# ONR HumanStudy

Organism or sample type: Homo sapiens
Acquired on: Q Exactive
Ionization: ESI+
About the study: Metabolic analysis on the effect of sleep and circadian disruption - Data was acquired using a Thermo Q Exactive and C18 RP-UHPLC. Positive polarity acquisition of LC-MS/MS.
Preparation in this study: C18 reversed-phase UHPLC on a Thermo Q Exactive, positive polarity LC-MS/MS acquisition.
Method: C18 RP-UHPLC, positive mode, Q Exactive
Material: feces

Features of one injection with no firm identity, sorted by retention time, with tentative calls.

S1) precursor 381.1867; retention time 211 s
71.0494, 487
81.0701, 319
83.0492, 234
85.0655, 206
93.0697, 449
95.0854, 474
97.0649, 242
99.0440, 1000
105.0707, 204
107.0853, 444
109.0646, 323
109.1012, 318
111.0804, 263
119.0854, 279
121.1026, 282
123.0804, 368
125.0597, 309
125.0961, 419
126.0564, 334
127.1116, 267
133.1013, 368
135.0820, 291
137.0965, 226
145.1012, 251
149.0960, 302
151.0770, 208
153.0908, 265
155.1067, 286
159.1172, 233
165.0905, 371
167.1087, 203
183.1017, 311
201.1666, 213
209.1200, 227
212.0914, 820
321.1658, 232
Mass differences fit C2H4O2 to 321.1658. By mass alone: 159.1172 C12H15+, 145.1012 C11H13+, 133.1013 C10H13+, 119.0854 C9H11+, 109.1012 C8H13+, 107.0853 C8H11+, 105.0707 C8H9+, 95.0854 C7H11+, 93.0697 C7H9+, 85.0655 C5H9O+, 81.0701 C6H9+. No confident formula. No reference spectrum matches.

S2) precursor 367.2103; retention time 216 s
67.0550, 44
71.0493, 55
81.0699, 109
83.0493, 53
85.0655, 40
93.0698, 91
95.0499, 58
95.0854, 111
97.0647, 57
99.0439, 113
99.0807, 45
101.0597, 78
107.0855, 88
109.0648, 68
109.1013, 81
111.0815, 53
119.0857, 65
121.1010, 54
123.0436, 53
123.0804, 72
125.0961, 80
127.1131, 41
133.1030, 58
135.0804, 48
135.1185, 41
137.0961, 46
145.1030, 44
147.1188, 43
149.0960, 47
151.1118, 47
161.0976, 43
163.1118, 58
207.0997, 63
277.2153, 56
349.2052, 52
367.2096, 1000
Ion formula probably C20H31O6+.
Peak formulas, by exact mass: m/z 67.0550 C5H7+ | m/z 71.0493 C4H7O+ | m/z 81.0699 C6H9+ | m/z 83.0493 C5H7O+ | m/z 85.0655 C5H9O+ | m/z 93.0698 C7H9+ | m/z 95.0499 C6H7O+ | m/z 95.0854 C7H11+ | m/z 97.0647 C6H9O+ | m/z 99.0439 C5H7O2+ | m/z 99.0807 C6H11O+ | m/z 101.0597 C5H9O2+ | m/z 107.0855 C8H11+ | m/z 109.0648 C7H9O+ | m/z 109.1013 C8H13+ | m/z 111.0815 C7H11O+ | m/z 119.0857 C9H11+ | m/z 121.1010 C9H13+ | m/z 123.0436 C7H7O2+ | m/z 137.0961 C9H13O+ | m/z 149.0960 C10H13O+ | m/z 151.1118 C10H15O+ | m/z 163.1118 C11H15O+ | m/z 277.2153 C18H29O2+ (C2H2O4 lost) | m/z 367.2096 C20H31O6+ precursor

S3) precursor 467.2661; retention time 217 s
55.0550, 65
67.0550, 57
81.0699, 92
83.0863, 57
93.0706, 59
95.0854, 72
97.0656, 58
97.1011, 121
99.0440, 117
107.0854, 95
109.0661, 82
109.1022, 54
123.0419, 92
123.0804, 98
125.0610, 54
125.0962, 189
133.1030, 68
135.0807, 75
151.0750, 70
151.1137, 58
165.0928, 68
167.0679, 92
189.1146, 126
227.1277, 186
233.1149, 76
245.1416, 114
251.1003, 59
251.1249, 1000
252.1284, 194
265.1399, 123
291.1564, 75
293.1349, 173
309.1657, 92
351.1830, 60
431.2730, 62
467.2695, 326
By mass alone: 109.1022 C8H13+, 107.0854 C8H11+, 97.1011 C7H13+, 97.0656 C6H9O+, 95.0854 C7H11+, 93.0706 C7H9+, 83.0863 C6H11+, 81.0699 C6H9+, 67.0550 C5H7+, 55.0550 C4H7+. No confident formula. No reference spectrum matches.

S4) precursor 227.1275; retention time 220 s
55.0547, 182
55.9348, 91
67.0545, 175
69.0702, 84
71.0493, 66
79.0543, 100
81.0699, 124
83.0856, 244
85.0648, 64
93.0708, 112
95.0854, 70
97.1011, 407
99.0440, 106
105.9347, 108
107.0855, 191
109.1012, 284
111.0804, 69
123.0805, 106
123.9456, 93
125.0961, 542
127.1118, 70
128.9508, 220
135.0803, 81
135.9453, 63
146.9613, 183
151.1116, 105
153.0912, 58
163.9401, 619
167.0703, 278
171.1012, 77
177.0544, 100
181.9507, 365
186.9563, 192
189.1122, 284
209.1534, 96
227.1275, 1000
The ion is C12H19O4+. May be an in-source fragment.
Peak formulas, by exact mass: m/z 55.0547 C4H7+ | m/z 67.0545 C5H7+ | m/z 69.0702 C5H9+ | m/z 71.0493 C4H7O+ | m/z 79.0543 C6H7+ | m/z 81.0699 C6H9+ | m/z 83.0856 C6H11+ | m/z 85.0648 C5H9O+ | m/z 93.0708 C7H9+ | m/z 95.0854 C7H11+ | m/z 97.1011 C7H13+ | m/z 99.0440 C5H7O2+ | m/z 107.0855 C8H11+ | m/z 109.1012 C8H13+ | m/z 111.0804 C7H11O+ | m/z 127.1118 C8H15O+ | m/z 151.1116 C10H15O+ (C2H4O3 lost) | m/z 153.0912 C9H13O2+ (C3H6O2 lost) | m/z 167.0703 C9H11O3+ (C3H8O lost) | m/z 171.1012 C9H15O3+ (C3H4O lost) | m/z 189.1122 C9H17O4+ (C3H2 lost) | m/z 227.1275 C12H19O4+ precursor

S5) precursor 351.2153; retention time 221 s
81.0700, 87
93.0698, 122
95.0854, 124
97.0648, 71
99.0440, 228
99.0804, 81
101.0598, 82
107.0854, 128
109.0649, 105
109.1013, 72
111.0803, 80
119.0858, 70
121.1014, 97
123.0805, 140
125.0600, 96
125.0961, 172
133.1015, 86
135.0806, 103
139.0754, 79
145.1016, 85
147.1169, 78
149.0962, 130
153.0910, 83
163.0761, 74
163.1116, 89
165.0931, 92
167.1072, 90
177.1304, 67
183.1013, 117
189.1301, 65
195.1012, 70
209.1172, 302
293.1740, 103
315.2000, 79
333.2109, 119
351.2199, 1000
Ranked ion formulas (unconfirmed): C20H31O5+ 0.50. If C20H31O5+: fragment formulas: 293.1740 C17H25O4+, 209.1172 C12H17O3+, 195.1012 C11H15O3+, 183.1013 C10H15O3+, 167.1072 C10H15O2+, 163.1116 C11H15O+, 163.0761 C10H11O2+, 153.0910 C9H13O2+, 149.0962 C10H13O+, 147.1169 C11H15+, 145.1016 C11H13+, 139.0754 C8H11O2+, 133.1015 C10H13+, 125.0600 C7H9O2+, 121.1014 C9H13+, 119.0858 C9H11+, 111.0803 C7H11O+, 109.1013 C8H13+, 109.0649 C7H9O+, 107.0854 C8H11+, 101.0598 C5H9O2+, 99.0804 C6H11O+, 99.0440 C5H7O2+, 97.0648 C6H9O+, 95.0854 C7H11+, 93.0698 C7H9+, 81.0700 C6H9+. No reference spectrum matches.

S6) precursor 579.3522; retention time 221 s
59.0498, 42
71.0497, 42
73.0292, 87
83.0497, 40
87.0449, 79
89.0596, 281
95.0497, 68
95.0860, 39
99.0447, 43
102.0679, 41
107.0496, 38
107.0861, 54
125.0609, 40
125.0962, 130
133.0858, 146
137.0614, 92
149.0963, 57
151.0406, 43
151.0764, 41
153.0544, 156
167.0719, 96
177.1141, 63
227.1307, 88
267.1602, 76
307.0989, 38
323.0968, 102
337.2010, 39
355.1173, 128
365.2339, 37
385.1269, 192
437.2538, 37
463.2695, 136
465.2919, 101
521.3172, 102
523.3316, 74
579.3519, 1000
Ion formula probably C30H52NaO9+. Another ion of the same compound would help confirm this.
Peak formulas, by exact mass: m/z 59.0498 C3H7O+ | m/z 71.0497 C4H7O+ | m/z 73.0292 C3H5O2+ | m/z 83.0497 C5H7O+ | m/z 87.0449 C4H7O2+ | m/z 89.0596 C4H9O2+ | m/z 95.0497 C6H7O+ | m/z 95.0860 C7H11+ | m/z 99.0447 C5H7O2+ | m/z 107.0496 C7H7O+ | m/z 107.0861 C8H11+ | m/z 125.0609 C7H9O2+ | m/z 133.0858 C6H13O3+ | m/z 149.0963 C10H13O+ | m/z 151.0764 C9H11O2+ | m/z 153.0544 C8H9O3+ | m/z 267.1602 C15H23O4+ | m/z 307.0989 C10H20NaO9+ | m/z 337.2010 C19H29O5+ | m/z 365.2339 C21H33O5+ | m/z 463.2695 C24H40NaO7+ | m/z 579.3519 C30H52NaO9+ precursor

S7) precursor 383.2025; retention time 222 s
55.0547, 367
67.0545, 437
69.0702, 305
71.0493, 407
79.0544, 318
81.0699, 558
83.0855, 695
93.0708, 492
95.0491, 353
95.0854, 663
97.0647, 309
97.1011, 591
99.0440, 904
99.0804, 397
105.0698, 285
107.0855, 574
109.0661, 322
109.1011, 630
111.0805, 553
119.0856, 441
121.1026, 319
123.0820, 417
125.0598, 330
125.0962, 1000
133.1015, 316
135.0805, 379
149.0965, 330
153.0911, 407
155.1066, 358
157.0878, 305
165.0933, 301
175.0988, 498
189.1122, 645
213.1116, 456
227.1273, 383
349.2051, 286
By mass alone: 133.1015 C10H13+, 119.0856 C9H11+, 109.1011 C8H13+, 107.0855 C8H11+, 105.0698 C8H9+, 97.1011 C7H13+, 95.0854 C7H11+, 93.0708 C7H9+, 83.0855 C6H11+, 81.0699 C6H9+, 79.0544 C6H7+, 69.0702 C5H9+, 67.0545 C5H7+, 55.0547 C4H7+. No confident formula. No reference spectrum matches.

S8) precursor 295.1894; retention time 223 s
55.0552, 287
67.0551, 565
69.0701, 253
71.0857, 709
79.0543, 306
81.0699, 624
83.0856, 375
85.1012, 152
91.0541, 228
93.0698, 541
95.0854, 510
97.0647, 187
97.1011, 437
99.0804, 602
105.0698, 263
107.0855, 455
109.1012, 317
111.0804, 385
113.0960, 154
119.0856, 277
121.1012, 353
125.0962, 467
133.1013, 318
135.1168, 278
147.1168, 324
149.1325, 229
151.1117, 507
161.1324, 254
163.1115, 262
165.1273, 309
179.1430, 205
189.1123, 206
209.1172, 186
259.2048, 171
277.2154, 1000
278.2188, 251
Ion formula probably C17H27O4+.
Peak formulas, by exact mass: m/z 55.0552 C4H7+ | m/z 67.0551 C5H7+ | m/z 69.0701 C5H9+ | m/z 71.0857 C5H11+ | m/z 79.0543 C6H7+ | m/z 81.0699 C6H9+ | m/z 83.0856 C6H11+ | m/z 85.1012 C6H13+ | m/z 91.0541 C7H7+ | m/z 93.0698 C7H9+ | m/z 95.0854 C7H11+ | m/z 97.0647 C6H9O+ | m/z 97.1011 C7H13+ | m/z 99.0804 C6H11O+ | m/z 105.0698 C8H9+ | m/z 107.0855 C8H11+ | m/z 109.1012 C8H13+ | m/z 111.0804 C7H11O+ | m/z 113.0960 C7H13O+ | m/z 119.0856 C9H11+ | m/z 121.1012 C9H13+ | m/z 133.1013 C10H13+ | m/z 135.1168 C10H15+ | m/z 147.1168 C11H15+ | m/z 149.1325 C11H17+ | m/z 151.1117 C10H15O+ | m/z 161.1324 C12H17+ | m/z 163.1115 C11H15O+ | m/z 165.1273 C11H17O+ | m/z 179.1430 C12H19O+ | m/z 189.1123 C9H17O4+ | m/z 209.1172 C12H17O3+ (C5H10O lost)

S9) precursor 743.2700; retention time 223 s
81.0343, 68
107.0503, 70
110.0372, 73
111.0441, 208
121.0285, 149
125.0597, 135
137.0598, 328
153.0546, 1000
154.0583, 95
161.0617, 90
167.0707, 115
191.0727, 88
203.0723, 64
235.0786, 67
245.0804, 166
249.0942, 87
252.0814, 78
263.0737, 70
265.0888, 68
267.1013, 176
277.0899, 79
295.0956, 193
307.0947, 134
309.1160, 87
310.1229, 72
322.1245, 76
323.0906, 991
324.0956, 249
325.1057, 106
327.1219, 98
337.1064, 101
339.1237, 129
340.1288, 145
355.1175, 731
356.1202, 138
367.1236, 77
Ion formula probably C41H43O13+. Another ion of the same compound would help confirm this.
Peak formulas, by exact mass: m/z 81.0343 C5H5O+ | m/z 107.0503 C7H7O+ | m/z 111.0441 C6H7O2+ | m/z 121.0285 C7H5O2+ | m/z 125.0597 C7H9O2+ | m/z 137.0598 C8H9O2+ | m/z 153.0546 C8H9O3+ | m/z 167.0707 C9H11O3+ | m/z 245.0804 C14H13O4+ | m/z 267.1013 C17H15O3+ | m/z 277.0899 C11H17O8+ | m/z 295.0956 C18H15O4+ | m/z 307.0947 C19H15O4+ | m/z 309.1160 C12H21O9+ | m/z 323.0906 C19H15O5+ | m/z 325.1057 C19H17O5+ | m/z 327.1219 C19H19O5+ | m/z 337.1064 C20H17O5+ | m/z 339.1237 C20H19O5+ | m/z 340.1288 C20H20O5+• | m/z 355.1175 C20H19O6+ | m/z 367.1236 C14H23O11+

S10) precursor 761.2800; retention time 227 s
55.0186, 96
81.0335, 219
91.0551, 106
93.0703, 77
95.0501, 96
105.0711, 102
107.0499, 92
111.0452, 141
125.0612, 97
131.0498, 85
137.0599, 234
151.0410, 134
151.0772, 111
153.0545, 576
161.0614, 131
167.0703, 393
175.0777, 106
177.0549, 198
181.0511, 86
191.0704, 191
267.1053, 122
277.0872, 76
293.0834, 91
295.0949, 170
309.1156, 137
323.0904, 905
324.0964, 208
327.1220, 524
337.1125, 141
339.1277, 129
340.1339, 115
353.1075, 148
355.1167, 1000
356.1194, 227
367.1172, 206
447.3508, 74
Ion C41H45O14+, likely [M+H]+ of C41H44O14; structure open.
Peak formulas, by exact mass: m/z 55.0186 C3H3O+ | m/z 81.0335 C5H5O+ | m/z 91.0551 C7H7+ | m/z 93.0703 C7H9+ | m/z 95.0501 C6H7O+ | m/z 105.0711 C8H9+ | m/z 107.0499 C7H7O+ | m/z 111.0452 C6H7O2+ | m/z 131.0498 C9H7O+ | m/z 137.0599 C8H9O2+ | m/z 153.0545 C8H9O3+ | m/z 167.0703 C9H11O3+ | m/z 177.0549 C10H9O3+ | m/z 191.0704 C11H11O3+ | m/z 267.1053 C10H19O8+ | m/z 277.0872 C18H13O3+ | m/z 295.0949 C18H15O4+ | m/z 309.1156 C12H21O9+ | m/z 323.0904 C19H15O5+ | m/z 327.1220 C19H19O5+ | m/z 337.1125 C13H21O10+ | m/z 339.1277 C13H23O10+ | m/z 353.1075 C13H21O11+ | m/z 355.1167 C20H19O6+ | m/z 367.1172 C21H19O6+

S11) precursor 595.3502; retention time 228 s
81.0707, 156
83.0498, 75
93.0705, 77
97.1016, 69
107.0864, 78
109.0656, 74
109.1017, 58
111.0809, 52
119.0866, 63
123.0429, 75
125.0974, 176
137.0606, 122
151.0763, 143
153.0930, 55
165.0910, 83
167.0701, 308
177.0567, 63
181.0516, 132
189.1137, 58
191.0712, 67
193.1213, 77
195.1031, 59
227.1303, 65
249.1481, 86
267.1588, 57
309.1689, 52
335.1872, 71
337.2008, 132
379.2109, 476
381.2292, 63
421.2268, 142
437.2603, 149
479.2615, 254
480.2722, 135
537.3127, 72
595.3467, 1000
By mass alone: 151.0763 C9H11O2+, 119.0866 C9H11+, 109.1017 C8H13+, 109.0656 C7H9O+, 107.0864 C8H11+, 97.1016 C7H13+, 93.0705 C7H9+, 83.0498 C5H7O+, 81.0707 C6H9+. No confident formula. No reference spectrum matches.

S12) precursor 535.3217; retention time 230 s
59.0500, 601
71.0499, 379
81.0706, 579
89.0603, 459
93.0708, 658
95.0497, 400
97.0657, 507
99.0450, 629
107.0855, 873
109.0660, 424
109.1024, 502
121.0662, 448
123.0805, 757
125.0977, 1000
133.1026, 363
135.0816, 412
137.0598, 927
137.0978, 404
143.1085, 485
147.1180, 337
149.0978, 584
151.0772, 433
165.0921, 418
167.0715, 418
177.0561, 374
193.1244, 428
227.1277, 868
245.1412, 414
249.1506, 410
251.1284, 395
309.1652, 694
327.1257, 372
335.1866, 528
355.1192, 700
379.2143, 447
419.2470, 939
By mass alone: 165.0921 C10H13O2+, 109.0660 C7H9O+, 107.0855 C8H11+, 99.0450 C5H7O2+, 97.0657 C6H9O+, 95.0497 C6H7O+, 93.0708 C7H9+, 89.0603 C4H9O2+, 81.0706 C6H9+, 71.0499 C4H7O+, 59.0500 C3H7O+. Commonly read as 89.0603 (polyethylene glycol unit), though other structures fit. No confident formula. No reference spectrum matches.

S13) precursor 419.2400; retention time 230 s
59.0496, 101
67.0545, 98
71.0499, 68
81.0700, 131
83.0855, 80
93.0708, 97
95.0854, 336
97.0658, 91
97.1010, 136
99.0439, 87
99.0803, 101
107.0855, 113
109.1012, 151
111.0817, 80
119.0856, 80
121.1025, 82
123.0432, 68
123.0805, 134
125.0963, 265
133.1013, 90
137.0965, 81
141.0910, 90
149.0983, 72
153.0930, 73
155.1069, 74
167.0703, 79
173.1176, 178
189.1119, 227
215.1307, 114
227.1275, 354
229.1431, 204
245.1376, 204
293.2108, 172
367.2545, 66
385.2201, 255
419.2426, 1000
By mass alone: 133.1013 C10H13+, 119.0856 C9H11+, 109.1012 C8H13+, 107.0855 C8H11+, 97.1010 C7H13+, 97.0658 C6H9O+, 95.0854 C7H11+, 93.0708 C7H9+, 83.0855 C6H11+, 81.0700 C6H9+, 71.0499 C4H7O+, 67.0545 C5H7+, 59.0496 C3H7O+. Ranked ion formulas (unconfirmed): C19H35N2O8+ 0.13; C24H35O6+ 0.11. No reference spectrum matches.

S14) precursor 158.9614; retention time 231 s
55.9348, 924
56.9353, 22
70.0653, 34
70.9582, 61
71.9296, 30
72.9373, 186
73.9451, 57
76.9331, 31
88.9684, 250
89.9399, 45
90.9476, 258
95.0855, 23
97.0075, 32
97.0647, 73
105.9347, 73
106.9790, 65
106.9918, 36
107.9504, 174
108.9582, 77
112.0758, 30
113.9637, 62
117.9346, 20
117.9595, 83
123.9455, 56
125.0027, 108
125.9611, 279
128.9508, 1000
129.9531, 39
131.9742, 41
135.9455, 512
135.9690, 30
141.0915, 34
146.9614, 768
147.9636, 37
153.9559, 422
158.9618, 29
Likely inorganic or metal-containing ion.

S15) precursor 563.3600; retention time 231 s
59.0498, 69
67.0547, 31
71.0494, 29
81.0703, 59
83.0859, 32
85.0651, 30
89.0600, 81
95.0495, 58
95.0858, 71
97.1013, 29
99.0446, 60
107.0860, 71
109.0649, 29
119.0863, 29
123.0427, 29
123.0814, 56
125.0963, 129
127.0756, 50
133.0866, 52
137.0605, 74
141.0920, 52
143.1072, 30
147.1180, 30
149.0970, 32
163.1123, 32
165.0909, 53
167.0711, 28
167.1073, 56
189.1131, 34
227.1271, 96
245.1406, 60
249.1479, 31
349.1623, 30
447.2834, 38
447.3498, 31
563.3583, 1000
By mass alone: 163.1123 C11H15O+, 149.0970 C10H13O+, 147.1180 C11H15+, 143.1072 C8H15O2+, 141.0920 C8H13O2+, 133.0866 C6H13O3+, 119.0863 C9H11+, 107.0860 C8H11+, 99.0446 C5H7O2+, 97.1013 C7H13+, 95.0858 C7H11+, 89.0600 C4H9O2+, 83.0859 C6H11+, 81.0703 C6H9+, 67.0547 C5H7+, 59.0498 C3H7O+. Commonly read as 133.0866 (polyethylene glycol unit), 89.0600 (polyethylene glycol unit), though other structures fit. No confident formula. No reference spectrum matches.

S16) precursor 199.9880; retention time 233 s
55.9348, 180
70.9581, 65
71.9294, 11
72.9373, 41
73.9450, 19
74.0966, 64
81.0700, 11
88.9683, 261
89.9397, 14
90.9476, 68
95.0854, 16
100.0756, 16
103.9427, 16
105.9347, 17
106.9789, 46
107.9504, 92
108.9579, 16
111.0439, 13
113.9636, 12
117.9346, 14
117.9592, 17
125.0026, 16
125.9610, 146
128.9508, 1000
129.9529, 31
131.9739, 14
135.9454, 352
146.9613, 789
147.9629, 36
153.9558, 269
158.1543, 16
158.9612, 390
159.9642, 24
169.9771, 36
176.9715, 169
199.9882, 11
Likely inorganic or metal-containing ion.
